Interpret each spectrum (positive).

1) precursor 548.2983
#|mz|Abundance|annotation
1|60.0816|7|C3H10N+
2|71.0736|3|
3|86.0970|31|C5H12N+
4|98.9845|3|
5|104.1074|4|
6|124.9999|22|C2H6O4P+
7|184.0733|100|C5H15NO4P+
8|548.2972|4|precursor
Tentative composition C26H47NO9P+. This spectrum alone may not be enough to confirm it. Energy setting: 27.5.

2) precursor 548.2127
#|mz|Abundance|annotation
1|70.0658|6|C4H8N+
2|81.0341|4|C5H5O+
3|84.0814|3|
4|89.0390|5|C7H5+
5|117.0337|16|C8H5O+
6|119.0494|4|C8H7O+
7|123.0442|8|C7H7O2+
8|145.0283|47|C9H5O2+
9|147.0441|4|
10|149.0596|6|C9H9O2+
11|164.1070|7|C10H14NO+
12|165.0546|8|C9H9O3+
13|177.0545|100|C10H9O3+
14|210.1123|35|C11H16NO3+
15|321.0967|5|C16H17O7+
16|339.1076|4|C16H19O8+
17|548.2075|6|precursor
C27H34NO11+; most likely C27H33NO11 as [M+H]+. No structure assigned. Energy setting: 27.5.
Possible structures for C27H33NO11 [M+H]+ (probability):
- COc1cc(C=CC(=O)OCC2OC(Oc3ccc(CC(C(=O)O)N(C)C)cc3)C(O)C(O)C2O)ccc1O (in silico) (0.13)
- none of these (0.87)

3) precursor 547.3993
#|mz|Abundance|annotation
1|55.0551|39|C4H7+
2|57.0343|16|C3H5O+
3|67.0550|79|C5H7+
4|69.0706|38|C5H9+
5|79.0549|46|C6H7+
6|81.0342|39|C5H5O+
7|81.0705|79|C6H9+
8|83.0861|33|C6H11+
9|91.0547|44|C7H7+
10|93.0704|49|C7H9+
11|95.0496|36|C6H7O+
12|95.0860|53|C7H11+
13|97.1016|21|C7H13+
14|105.0702|36|C8H9+
15|107.0859|31|C8H11+
16|109.1015|25|C8H13+
17|119.0857|31|C9H11+
18|121.1015|21|C9H13+
19|131.0858|18|C10H11+
20|133.1009|19|C10H13+
21|193.1223|19|C12H17O2+
22|267.1587|41|C15H23O4+
23|303.2668|13|
24|337.2736|33|C21H37O3+
25|455.3516|23|C30H47O3+ (loss of C3H8O3)
26|473.3618|20|C30H49O4+ (loss of C3H6O2)
27|529.3884|66|C33H53O5+ (loss of H2O)
28|547.3996|100|precursor
Tentative composition C33H55O6+. Energy setting: 27.5.

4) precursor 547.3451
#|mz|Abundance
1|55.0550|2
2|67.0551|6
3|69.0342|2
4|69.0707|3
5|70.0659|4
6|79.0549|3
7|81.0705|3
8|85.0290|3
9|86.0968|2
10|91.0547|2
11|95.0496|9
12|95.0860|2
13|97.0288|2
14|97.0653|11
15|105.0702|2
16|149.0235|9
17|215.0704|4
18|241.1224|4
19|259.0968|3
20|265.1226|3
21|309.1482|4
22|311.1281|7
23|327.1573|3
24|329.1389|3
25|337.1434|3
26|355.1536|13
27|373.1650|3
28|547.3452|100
By mass alone: 105.0702 C8H9+, 97.0653 C6H9O+, 97.0288 C5H5O2+, 95.0860 C7H11+, 95.0496 C6H7O+, 91.0547 C7H7+, 86.0968 C5H12N+, 85.0290 C4H5O2+. Often a marker: 91.0547 (benzyl or tropylium), 86.0968 (leucine or isoleucine immonium); isomers are possible. Energy setting: 27.5.

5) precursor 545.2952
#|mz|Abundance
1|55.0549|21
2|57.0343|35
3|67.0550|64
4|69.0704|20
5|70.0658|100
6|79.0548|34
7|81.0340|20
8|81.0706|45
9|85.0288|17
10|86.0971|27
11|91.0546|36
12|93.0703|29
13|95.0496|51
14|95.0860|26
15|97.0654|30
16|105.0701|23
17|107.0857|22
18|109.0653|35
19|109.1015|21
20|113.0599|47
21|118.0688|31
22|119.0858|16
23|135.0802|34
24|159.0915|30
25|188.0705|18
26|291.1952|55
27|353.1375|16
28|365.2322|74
Precursor loses C6H12O6 to 365.2322. By mass alone: 159.0915 C10H11N2+, 135.0802 C9H11O+, 119.0858 C9H11+, 113.0599 C6H9O2+, 109.1015 C8H13+, 109.0653 C7H9O+, 107.0857 C8H11+, 105.0701 C8H9+, 95.0860 C7H11+, 95.0496 C6H7O+, 93.0703 C7H9+, 91.0546 C7H7+, 85.0288 C4H5O2+, 81.0340 C5H5O+, 79.0548 C6H7+, 69.0704 C5H9+. Often a marker: 159.0915 (tryptophan immonium), 91.0546 (benzyl or tropylium); isomers are possible. Energy setting: 27.5.

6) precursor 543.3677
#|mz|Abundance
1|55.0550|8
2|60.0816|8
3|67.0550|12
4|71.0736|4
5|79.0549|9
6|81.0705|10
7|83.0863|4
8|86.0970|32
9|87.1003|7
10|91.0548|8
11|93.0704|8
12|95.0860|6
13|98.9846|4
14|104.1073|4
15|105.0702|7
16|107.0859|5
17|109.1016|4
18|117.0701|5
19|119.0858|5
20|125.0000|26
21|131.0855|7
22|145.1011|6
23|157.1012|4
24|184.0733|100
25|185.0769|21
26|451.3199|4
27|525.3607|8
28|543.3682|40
By mass alone: 145.1011 C11H13+, 131.0855 C10H11+, 107.0859 C8H11+, 105.0702 C8H9+, 95.0860 C7H11+, 93.0704 C7H9+, 91.0548 C7H7+, 86.0970 C5H12N+. Energy setting: 27.5.

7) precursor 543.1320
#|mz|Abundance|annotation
1|69.9071|4|
2|85.0285|1|C4H5O2+
3|97.0291|1|C5H5O2+
4|98.9760|1|
5|119.0191|1|
6|131.0192|1|
7|139.0077|1|
8|143.0196|1|C2H7O7+
9|145.0076|1|
10|160.0132|2|
11|161.0293|1|
12|169.0177|1|
13|173.0303|1|C3H9O8+
14|181.0177|1|
15|185.0294|1|C4H9O8+
16|190.0232|1|
17|196.0242|1|
18|197.0318|1|
19|202.0240|1|
20|211.0270|1|
21|232.0346|3|C10H9NaO5+•
22|245.0511|2|C6H13O10+
23|283.0501|1|
24|363.0686|3|C15H16NaO9+
25|381.0785|17|C15H18NaO10+
26|455.8430|1|
27|474.5162|1|
28|543.1319|100|precursor
Tentative composition C21H28NaO15+. Energy setting: 27.5.

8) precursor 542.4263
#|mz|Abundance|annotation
1|55.0550|3|
2|57.0707|35|C4H9+
3|67.0549|5|C5H7+
4|69.0705|3|
5|71.0863|26|C5H11+
6|73.0656|10|C4H9O+
7|79.0549|4|C6H7+
8|81.0705|4|
9|85.1018|16|C6H13+
10|87.0446|4|
11|89.0603|100|C4H9O2+
12|91.0547|3|
13|97.1017|4|C7H13+
14|99.1172|5|C7H15+
15|107.0705|5|C4H11O3+
16|117.0913|5|C6H13O2+
17|119.0853|4|
18|130.0864|3|
19|133.0860|51|C6H13O3+
20|155.1793|5|C11H23+
21|177.1122|19|C8H17O4+
22|199.2053|7|C13H27O+
23|221.1390|3|
24|243.2318|9|C15H31O2+
25|287.2574|5|
26|371.2278|7|C16H35O9+
27|525.4030|9|
Tentatively CCCCCCCCCCCOCCOCCOCCOCCOCCOCCOCCOCCO or a related isomer (C27H56O9, [M+NH4]+). Energy setting: 27.5.
Possible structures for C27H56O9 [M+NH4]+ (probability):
- CCCCCCCCCCCOCCOCCOCCOCCOCCOCCOCCOCCO (0.59)
- none of these (0.41)

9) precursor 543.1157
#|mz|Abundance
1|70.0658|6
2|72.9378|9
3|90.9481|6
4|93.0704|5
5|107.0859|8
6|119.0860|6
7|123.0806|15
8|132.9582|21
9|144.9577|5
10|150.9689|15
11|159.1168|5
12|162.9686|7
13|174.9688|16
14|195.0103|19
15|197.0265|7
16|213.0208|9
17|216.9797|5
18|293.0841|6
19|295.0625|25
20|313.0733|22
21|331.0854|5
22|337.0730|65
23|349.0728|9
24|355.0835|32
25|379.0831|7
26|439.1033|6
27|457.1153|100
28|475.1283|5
Precursor loses C3H2O3 to 457.1153. By mass alone: 159.1168 C12H15+, 123.0806 C8H11O+, 119.0860 C9H11+, 107.0859 C8H11+, 93.0704 C7H9+. Energy setting: 27.5.

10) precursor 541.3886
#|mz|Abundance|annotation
1|55.0551|30|C4H7+
2|67.0550|88|C5H7+
3|69.0706|19|C5H9+
4|79.0549|100|C6H7+
5|81.0705|73|C6H9+
6|83.0497|14|C5H7O+
7|83.0862|11|C6H11+
8|91.0547|75|C7H7+
9|93.0703|86|C7H9+
10|95.0496|26|C6H7O+
11|95.0860|41|C7H11+
12|105.0702|50|C8H9+
13|107.0858|34|C8H11+
14|109.1014|12|C8H13+
15|117.0700|14|C9H9+
16|119.0857|33|C9H11+
17|121.1013|22|C9H13+
18|129.0700|16|C10H9+
19|131.0853|12|C10H11+
20|133.1014|17|C10H13+
21|135.1168|13|C10H15+
22|143.0855|10|C11H11+
23|145.1009|16|C11H13+
24|147.1167|33|C11H15+
25|161.1325|11|C12H17+
26|171.1167|23|C13H15+
27|207.1379|20|C13H19O2+
28|541.3899|80|precursor
Tentative composition C34H53O5+. Energy setting: 27.5.

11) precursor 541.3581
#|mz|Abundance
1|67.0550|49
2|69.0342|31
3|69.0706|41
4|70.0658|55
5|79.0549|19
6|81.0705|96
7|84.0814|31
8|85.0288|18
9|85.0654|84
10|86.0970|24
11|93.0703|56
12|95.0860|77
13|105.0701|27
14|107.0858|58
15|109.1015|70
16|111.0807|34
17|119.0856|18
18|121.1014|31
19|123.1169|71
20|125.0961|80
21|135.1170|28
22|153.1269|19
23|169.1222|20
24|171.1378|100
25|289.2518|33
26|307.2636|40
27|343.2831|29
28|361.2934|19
By mass alone: 171.1378 C10H19O2+, 169.1222 C10H17O2+, 135.1170 C10H15+, 125.0961 C8H13O+, 123.1169 C9H15+, 121.1014 C9H13+, 119.0856 C9H11+, 111.0807 C7H11O+, 109.1015 C8H13+, 107.0858 C8H11+, 105.0701 C8H9+, 95.0860 C7H11+, 93.0703 C7H9+, 86.0970 C5H12N+, 85.0654 C5H9O+, 85.0288 C4H5O2+, 84.0814 C5H10N+. Often a marker: 86.0970 (leucine or isoleucine immonium), 84.0814 (lysine or pipecolate immonium); isomers are possible. Energy setting: 27.5.

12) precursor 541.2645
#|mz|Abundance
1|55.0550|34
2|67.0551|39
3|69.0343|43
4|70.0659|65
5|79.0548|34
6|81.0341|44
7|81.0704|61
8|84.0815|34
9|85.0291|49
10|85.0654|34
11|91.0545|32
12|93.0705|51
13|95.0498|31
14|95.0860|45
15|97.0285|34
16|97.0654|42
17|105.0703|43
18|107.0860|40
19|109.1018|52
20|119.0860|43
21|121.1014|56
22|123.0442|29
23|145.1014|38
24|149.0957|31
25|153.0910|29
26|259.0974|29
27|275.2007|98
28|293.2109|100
By mass alone: 145.1014 C11H13+, 123.0442 C7H7O2+, 121.1014 C9H13+, 119.0860 C9H11+, 109.1018 C8H13+, 107.0860 C8H11+, 105.0703 C8H9+, 97.0285 C5H5O2+, 95.0860 C7H11+, 91.0545 C7H7+, 81.0704 C6H9+, 81.0341 C5H5O+. Often a marker: 91.0545 (benzyl or tropylium); isomers are possible. Energy setting: 27.5.

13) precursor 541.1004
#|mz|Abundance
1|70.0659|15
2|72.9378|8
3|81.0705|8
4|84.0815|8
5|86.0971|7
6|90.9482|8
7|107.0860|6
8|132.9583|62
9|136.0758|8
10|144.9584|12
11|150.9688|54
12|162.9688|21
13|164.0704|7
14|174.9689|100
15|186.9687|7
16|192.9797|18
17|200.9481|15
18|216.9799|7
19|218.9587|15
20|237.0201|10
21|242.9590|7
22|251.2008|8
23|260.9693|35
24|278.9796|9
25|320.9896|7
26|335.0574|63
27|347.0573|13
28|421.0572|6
By mass alone: 136.0758 C8H10NO+, 107.0860 C8H11+. Energy setting: 27.5.

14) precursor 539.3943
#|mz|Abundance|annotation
1|55.0551|30|C4H7+
2|57.0707|53|C4H9+
3|67.0551|44|C5H7+
4|69.0706|18|C5H9+
5|71.0863|38|C5H11+
6|79.0548|32|C6H7+
7|81.0705|51|C6H9+
8|83.0497|13|C5H7O+
9|83.0860|31|C6H11+
10|85.0288|12|C4H5O2+
11|85.1019|24|C6H13+
12|91.0547|16|C7H7+
13|93.0703|21|C7H9+
14|95.0495|12|C6H7O+
15|95.0860|42|C7H11+
16|97.1017|20|C7H13+
17|105.0703|13|C8H9+
18|107.0857|15|C8H11+
19|109.1015|18|C8H13+
20|111.0443|18|C6H7O2+
21|135.1168|14|C10H15+
22|209.1171|58|C12H17O3+
23|227.1276|23|C12H19O4+
24|239.2364|14|C16H31O+
25|283.1543|25|C15H23O5+
26|313.2747|19|C19H37O3+
27|521.3816|13|
28|539.3942|100|precursor
Tentative composition C31H55O7+. Energy setting: 27.5.

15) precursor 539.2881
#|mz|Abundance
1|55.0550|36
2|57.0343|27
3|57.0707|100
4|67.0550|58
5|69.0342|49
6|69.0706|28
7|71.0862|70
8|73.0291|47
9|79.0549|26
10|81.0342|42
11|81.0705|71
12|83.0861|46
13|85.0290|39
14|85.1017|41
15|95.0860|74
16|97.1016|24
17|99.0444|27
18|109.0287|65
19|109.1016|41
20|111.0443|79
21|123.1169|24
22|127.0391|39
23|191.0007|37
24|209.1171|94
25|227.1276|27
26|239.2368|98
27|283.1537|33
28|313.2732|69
By mass alone: 127.0391 C6H7O3+, 123.1169 C9H15+, 111.0443 C6H7O2+, 109.1016 C8H13+, 109.0287 C6H5O2+, 99.0444 C5H7O2+, 97.1016 C7H13+, 95.0860 C7H11+, 85.1017 C6H13+, 83.0861 C6H11+. Energy setting: 27.5.

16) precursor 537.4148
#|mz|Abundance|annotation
1|55.0549|20|C4H7+
2|57.0342|10|C3H5O+
3|57.0707|42|C4H9+
4|67.0550|57|C5H7+
5|69.0705|16|C5H9+
6|71.0863|30|C5H11+
7|79.0548|52|C6H7+
8|81.0705|49|C6H9+
9|83.0497|15|C5H7O+
10|83.0858|15|C6H11+
11|85.1016|17|C6H13+
12|91.0547|51|C7H7+
13|93.0702|61|C7H9+
14|95.0495|21|C6H7O+
15|95.0859|42|C7H11+
16|105.0701|39|C8H9+
17|107.0859|14|C8H11+
18|109.1013|23|C8H13+
19|117.0698|9|C9H9+
20|119.0856|21|C9H11+
21|129.0699|16|C10H9+
22|147.1167|36|C11H15+
23|171.1172|32|C13H15+
24|189.1273|17|C13H17O+
25|207.1382|36|C13H19O2+
26|281.1744|61|C16H25O4+
27|313.2728|62|
28|519.4039|100|C32H55O5+ (loss of H2O)
Tentative composition C32H57O6+. Energy setting: 27.5.

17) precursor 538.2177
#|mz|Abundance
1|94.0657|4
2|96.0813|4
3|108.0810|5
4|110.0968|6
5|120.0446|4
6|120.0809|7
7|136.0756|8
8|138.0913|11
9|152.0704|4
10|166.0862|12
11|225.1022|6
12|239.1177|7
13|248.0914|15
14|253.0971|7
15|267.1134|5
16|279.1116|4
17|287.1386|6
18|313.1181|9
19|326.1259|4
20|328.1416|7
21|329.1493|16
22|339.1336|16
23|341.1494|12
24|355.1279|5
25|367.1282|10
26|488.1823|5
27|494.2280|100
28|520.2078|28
Precursor loses H2O to 520.2078, CO2 to 494.2280. Candidate ion formulas, none certain: C28H32N3O8+, score 0.67. Top candidate: [M+H]+ of C28H31N3O8. Under C28H32N3O8+: assigned ions: 520.2078 C28H30N3O7+, 494.2280 C27H32N3O6+, 488.1823 C27H26N3O6+, 367.1282 C20H19N2O5+, 341.1494 C19H21N2O4+, 339.1336 C19H19N2O4+, 329.1493 C18H21N2O4+, 313.1181 C17H17N2O4+, 287.1386 C16H19N2O3+, 267.1134 C16H15N2O2+, 253.0971 C15H13N2O2+, 248.0914 C13H14NO4+, 239.1177 C15H15N2O+, 225.1022 C14H13N2O+, 166.0862 C9H12NO2+, 152.0704 C8H10NO2+, 138.0913 C8H12NO+, 136.0756 C8H10NO+, 120.0809 C8H10N+, 120.0446 C7H6NO+, 110.0968 C7H12N+, 108.0810 C7H10N+, 96.0813 C6H10N+, 94.0657 C6H8N+. Energy setting: 27.5.

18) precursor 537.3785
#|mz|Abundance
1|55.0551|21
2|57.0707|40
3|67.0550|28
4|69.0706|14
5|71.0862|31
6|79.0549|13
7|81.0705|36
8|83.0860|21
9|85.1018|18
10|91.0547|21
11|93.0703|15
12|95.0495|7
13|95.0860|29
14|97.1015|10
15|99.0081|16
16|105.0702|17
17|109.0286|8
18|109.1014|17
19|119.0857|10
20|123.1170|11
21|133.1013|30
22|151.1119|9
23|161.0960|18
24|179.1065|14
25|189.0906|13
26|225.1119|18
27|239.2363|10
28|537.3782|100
By mass alone: 151.1119 C10H15O+, 133.1013 C10H13+, 123.1170 C9H15+, 119.0857 C9H11+, 109.1014 C8H13+, 109.0286 C6H5O2+, 105.0702 C8H9+, 99.0081 C4H3O3+, 97.1015 C7H13+, 95.0860 C7H11+, 95.0495 C6H7O+, 93.0703 C7H9+, 91.0547 C7H7+, 83.0860 C6H11+. Often a marker: 91.0547 (benzyl or tropylium); isomers are possible. Energy setting: 27.5.

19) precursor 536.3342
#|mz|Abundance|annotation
1|60.0816|5|C3H10N+
2|71.0737|3|
3|86.0970|31|C5H12N+
4|98.9846|3|
5|104.1074|3|
6|124.9999|21|C2H6O4P+
7|184.0733|100|C5H15NO4P+
8|518.3242|4|C26H49NO7P+ (loss of H2O)
C26H51NO8P+; most likely C26H50NO8P as [M+H]+. No structure assigned. Energy setting: 27.5.

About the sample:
Source given for the study: Vachellia farnesiana
Instrument: Q Exactive
Study: Reference metabolome of Vachellia farnesiana, several tissues, redundant spectra removed
